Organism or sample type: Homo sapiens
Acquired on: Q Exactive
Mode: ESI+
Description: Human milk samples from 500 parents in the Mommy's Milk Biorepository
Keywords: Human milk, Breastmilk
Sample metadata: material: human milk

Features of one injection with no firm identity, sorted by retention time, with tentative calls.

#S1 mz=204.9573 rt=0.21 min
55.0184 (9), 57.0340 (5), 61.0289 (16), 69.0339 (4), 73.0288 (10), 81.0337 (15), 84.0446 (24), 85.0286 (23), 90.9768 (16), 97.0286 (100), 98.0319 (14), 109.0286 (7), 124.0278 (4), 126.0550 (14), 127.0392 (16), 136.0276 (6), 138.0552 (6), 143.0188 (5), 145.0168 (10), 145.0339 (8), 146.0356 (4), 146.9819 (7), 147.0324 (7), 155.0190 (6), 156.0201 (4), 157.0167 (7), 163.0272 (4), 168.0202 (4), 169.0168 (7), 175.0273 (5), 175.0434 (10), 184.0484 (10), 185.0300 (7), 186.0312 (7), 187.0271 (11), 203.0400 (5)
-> Likely inorganic or metal-containing ion. A better scan would help confirm this. Confidence 0.78.

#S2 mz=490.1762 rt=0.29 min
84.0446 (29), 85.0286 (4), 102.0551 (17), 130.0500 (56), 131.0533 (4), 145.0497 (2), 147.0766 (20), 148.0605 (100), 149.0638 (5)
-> Probably not a sample metabolite as such: magnesium adduct ion, MgC17H30N4O11+. Confidence 0.56.

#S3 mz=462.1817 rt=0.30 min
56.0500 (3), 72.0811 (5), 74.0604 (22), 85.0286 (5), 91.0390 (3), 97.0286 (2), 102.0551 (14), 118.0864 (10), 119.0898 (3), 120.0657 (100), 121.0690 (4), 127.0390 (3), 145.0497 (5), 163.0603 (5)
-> Tentative formulas, best first: C16H32NO14+, score 0.80. Assuming C16H32NO14+: assigned ions: 163.0603 C6H11O5+, 145.0497 C6H9O4+, 85.0286 C4H5O2+. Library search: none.

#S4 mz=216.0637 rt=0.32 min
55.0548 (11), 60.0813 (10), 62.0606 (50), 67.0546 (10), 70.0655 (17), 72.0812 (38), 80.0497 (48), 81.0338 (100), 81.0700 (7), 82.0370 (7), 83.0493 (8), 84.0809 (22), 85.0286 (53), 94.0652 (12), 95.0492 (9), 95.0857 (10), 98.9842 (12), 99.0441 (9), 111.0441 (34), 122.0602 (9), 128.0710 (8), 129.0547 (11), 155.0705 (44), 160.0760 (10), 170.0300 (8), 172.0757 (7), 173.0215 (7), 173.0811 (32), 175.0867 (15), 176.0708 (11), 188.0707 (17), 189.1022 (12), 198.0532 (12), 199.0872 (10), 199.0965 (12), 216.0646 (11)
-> Likely formula C12H9NO3 ([M+H]+, ion C12H10NO3+).

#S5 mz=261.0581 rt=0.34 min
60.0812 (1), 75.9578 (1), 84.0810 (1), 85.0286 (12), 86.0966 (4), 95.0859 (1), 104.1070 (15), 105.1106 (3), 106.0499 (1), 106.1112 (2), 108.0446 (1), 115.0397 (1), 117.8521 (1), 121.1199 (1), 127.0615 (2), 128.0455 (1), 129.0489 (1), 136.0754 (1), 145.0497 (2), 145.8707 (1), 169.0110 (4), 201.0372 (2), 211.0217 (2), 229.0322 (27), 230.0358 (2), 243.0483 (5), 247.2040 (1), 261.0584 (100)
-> Neutral losses: H2O to 243.0483, CH4O to 229.0322. By mass alone: 145.0497 C6H9O4+, 85.0286 C4H5O2+, 60.0812 C3H10N+. Commonly read as 85.0286 (the acylcarnitine marker), though other structures fit. Formula: undetermined. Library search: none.

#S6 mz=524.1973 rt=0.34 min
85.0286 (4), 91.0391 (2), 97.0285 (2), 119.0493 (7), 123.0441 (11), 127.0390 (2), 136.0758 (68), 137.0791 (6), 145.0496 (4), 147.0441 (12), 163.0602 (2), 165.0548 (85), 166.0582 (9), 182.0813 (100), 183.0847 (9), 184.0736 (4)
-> By mass alone: 136.0758 C8H10NO+, 123.0441 C7H7O2+. Commonly read as 136.0758 (tyrosine immonium), though other structures fit. Formula: undetermined. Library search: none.

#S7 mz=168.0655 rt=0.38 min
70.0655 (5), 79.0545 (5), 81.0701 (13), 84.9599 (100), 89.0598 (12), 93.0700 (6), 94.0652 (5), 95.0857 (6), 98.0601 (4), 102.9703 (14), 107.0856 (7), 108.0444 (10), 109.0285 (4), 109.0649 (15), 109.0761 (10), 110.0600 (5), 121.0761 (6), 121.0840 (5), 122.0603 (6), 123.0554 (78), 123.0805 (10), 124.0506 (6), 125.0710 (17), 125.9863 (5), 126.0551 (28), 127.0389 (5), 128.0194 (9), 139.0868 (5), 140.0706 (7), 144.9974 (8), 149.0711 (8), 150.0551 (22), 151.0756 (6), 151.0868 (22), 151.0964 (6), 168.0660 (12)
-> Likely formula C8H9NO3 ([M+H]+, ion C8H10NO3+). Some main peaks are unassigned, so the spectrum may be mixed.

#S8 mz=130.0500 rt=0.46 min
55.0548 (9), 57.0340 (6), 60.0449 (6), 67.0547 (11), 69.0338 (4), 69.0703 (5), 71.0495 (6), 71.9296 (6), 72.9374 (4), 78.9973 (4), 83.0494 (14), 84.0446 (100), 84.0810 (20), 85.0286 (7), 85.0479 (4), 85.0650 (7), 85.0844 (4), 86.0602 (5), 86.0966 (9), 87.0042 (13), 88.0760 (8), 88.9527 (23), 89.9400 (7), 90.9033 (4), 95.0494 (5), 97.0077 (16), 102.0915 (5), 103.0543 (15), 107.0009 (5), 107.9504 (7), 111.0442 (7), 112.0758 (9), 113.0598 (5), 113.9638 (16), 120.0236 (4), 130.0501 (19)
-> The ion is C5H8NO3+.

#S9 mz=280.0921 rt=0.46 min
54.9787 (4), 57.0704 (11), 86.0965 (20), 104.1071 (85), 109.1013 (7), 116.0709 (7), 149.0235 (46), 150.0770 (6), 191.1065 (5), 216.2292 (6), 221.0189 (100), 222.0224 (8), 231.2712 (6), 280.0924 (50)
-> [M+Na]+ of C8H20NO6P, probably Glycero-3-phosphocholine, C[N+](C)(C)CCOP(=O)([O-])OCC(O)CO. Likely class: Glycerophospholipids. Confidence 0.89.
Peak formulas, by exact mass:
280.0924 C8H20NNaO6P+ precursor
221.0189 C5H11NaO6P+
116.0709 C5H10NO2+
109.1013 C8H13+
104.1071 C5H14NO+ choline
86.0965 C5H12N+
57.0704 C4H9+
54.9787 NaO2+
Chance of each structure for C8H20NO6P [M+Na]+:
Glycero-3-phosphocholine, C[N+](C)(C)CCOP(=O)([O-])OCC(O)CO, p=89%
beta-glycerylphosphocholine, C[N+](C)(C)CCOP(=O)([O-])OC(CO)CO, p=4%
something else, p=7%

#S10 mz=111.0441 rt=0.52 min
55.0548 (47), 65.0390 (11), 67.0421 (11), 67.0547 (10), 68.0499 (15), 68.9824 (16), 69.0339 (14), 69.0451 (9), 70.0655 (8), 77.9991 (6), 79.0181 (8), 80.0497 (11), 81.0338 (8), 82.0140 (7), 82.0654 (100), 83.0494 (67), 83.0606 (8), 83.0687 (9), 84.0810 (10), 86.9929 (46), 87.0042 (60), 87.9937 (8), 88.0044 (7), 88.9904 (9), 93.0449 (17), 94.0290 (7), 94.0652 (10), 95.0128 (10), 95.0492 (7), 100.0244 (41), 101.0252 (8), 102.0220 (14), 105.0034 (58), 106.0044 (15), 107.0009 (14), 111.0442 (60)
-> Neutral losses: CO to 83.0494, C2H2O to 69.0339, CH2O2 to 65.0390. By mass alone: 95.0492 C6H7O+, 95.0128 C5H3O2+, 83.0494 C5H7O+, 81.0338 C5H5O+, 79.0181 C5H3O+, 69.0451 C3H5N2+, 69.0339 C4H5O+, 67.0547 C5H7+, 65.0390 C5H5+. Formula: undetermined. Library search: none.

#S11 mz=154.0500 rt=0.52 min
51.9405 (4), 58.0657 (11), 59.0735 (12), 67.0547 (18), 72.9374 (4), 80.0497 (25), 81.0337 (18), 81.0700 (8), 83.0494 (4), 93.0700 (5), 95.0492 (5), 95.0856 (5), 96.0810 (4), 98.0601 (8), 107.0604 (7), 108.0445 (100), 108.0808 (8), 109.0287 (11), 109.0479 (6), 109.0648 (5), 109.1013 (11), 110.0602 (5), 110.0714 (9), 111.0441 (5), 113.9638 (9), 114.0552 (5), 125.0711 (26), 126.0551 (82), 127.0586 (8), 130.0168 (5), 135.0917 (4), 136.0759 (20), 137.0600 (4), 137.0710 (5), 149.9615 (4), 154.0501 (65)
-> Neutral losses: CO to 126.0551, CH3NO to 109.0287, CH2O2 to 108.0445, C2H2O3 to 80.0497. Tentative formulas, best first: C7H8NO3+, score 0.92. If right, neutral C7H7NO3, [M+H]+. Assuming C7H8NO3+: peaks explained: 126.0551 C6H8NO2+, 111.0441 C6H7O2+, 110.0602 C6H8NO+, 109.0287 C6H5O2+, 108.0445 C6H6NO+, 98.0601 C5H8NO+, 95.0492 C6H7O+, 81.0337 C5H5O+, 80.0497 C5H6N+, 67.0547 C5H7+. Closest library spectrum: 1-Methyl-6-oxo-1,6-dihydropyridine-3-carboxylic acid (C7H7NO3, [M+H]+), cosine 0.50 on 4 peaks; too weak to name it.

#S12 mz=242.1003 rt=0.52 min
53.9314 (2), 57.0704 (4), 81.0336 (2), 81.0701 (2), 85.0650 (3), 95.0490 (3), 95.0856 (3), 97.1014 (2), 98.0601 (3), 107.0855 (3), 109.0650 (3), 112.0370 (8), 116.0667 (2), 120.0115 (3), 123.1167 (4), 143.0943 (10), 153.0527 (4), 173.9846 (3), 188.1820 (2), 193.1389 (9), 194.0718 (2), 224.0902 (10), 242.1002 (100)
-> Likely formula C9H17NO5 ([M+Na]+, ion C9H17NNaO5+). Confidence 0.70.
Peak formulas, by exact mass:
242.1002 C9H17NNaO5+ precursor
224.0902 C9H15NNaO4+
153.0527 C6H10NaO3+
112.0370 C3H7NNaO2+
109.0650 C7H9O+
107.0855 C8H11+
98.0601 C5H8NO+
97.1014 C7H13+
95.0856 C7H11+
95.0490 C6H7O+
85.0650 C5H9O+
81.0701 C6H9+
81.0336 C5H5O+
57.0704 C4H9+
Chance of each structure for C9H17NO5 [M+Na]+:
pantothenic acid, CC(C)(CO)C(O)C(=O)NCCC(=O)O, p=33%
something else, p=67%

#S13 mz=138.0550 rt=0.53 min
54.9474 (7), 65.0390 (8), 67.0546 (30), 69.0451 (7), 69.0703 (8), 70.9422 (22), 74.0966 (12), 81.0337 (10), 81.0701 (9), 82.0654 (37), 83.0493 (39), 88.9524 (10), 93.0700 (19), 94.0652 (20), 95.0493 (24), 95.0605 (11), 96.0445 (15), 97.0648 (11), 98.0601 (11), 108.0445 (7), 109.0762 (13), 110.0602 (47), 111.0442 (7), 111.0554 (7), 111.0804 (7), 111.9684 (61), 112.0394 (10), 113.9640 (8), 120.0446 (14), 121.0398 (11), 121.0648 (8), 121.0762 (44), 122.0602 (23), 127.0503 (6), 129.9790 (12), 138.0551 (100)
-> The ion is C7H8NO2+.

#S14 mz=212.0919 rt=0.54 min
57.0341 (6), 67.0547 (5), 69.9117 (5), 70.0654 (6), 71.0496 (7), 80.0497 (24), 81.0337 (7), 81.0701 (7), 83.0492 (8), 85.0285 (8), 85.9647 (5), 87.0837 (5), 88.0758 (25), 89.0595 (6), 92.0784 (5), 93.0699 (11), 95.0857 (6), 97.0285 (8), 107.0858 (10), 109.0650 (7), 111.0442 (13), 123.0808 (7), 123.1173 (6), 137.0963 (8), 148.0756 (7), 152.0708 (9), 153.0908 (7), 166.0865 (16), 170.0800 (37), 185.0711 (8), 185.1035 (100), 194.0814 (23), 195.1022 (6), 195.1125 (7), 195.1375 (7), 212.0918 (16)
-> Ion formula probably C10H14NO4+.

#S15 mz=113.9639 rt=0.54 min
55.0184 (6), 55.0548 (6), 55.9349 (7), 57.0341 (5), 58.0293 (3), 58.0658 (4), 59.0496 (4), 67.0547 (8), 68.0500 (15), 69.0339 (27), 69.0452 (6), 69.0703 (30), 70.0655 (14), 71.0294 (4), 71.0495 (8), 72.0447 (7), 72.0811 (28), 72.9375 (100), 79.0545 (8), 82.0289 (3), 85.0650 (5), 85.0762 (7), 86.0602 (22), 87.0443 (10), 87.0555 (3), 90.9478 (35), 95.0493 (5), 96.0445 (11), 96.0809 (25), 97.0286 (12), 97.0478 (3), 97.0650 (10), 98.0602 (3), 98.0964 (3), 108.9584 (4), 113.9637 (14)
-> Probably not a sample metabolite as such: iron adduct ion, FeC2H4NO+. A better scan would help confirm this. Confidence 0.95.
